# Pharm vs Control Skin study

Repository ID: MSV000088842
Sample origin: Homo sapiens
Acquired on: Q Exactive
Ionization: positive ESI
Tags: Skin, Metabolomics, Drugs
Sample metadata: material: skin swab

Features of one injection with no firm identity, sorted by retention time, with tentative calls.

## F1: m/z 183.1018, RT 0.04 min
95.049   72 C6H7O+
95.086   24 C7H11+
97.065   25 C6H9O+
113.964   86
119.085   20 C9H11+
123.044   100 C7H7O2+
123.081   49
125.060   48 C7H9O2+
131.974   24
133.029   18
137.096   36 C9H13O+
140.047   23 C7H8O3+•
155.071   37 C8H11O3+
165.091   38 C10H13O2+
C10H15O3+; most likely C10H14O3 as [M+H]+. No structure assigned. Estimated probability 0.80.

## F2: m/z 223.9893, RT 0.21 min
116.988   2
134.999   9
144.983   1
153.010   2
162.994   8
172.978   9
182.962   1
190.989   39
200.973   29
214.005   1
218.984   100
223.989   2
Likely metal adduct ion. Estimated probability 0.58.

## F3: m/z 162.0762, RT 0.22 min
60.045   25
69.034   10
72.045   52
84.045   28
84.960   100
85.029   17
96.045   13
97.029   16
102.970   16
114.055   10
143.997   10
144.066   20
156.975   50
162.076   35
Composition C6H12NO4+; not identified further.

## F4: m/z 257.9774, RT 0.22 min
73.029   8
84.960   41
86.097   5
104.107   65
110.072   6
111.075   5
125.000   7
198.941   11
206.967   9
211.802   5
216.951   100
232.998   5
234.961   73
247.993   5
Likely inorganic or metal-containing ion. A better scan would help confirm this. Estimated probability 0.78.

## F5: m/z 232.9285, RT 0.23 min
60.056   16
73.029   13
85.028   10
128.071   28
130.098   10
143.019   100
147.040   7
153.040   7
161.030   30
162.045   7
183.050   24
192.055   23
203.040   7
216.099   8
Ion formula probably C4H3NaO6PS+. This ion alone may not settle the call. Some main peaks are unassigned, so the spectrum may be mixed.

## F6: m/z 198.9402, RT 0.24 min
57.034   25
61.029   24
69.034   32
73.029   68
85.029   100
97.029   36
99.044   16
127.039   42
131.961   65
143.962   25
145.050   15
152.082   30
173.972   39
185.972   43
Likely inorganic or metal-containing ion. A better scan would help confirm this. Estimated probability 0.78.

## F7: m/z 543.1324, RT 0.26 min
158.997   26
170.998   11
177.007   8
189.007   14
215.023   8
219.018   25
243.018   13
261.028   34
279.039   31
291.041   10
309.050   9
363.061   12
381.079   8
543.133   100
Neutral losses: C6H10O5 to 381.079. Ranked ion formulas (unconfirmed): C26H22F3N4O4S+, score 0.14.

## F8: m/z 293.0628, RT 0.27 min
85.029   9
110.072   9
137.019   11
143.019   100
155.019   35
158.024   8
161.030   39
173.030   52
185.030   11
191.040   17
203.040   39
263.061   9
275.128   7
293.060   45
Low-mass fragments fit 85.029 C4H5O2+.
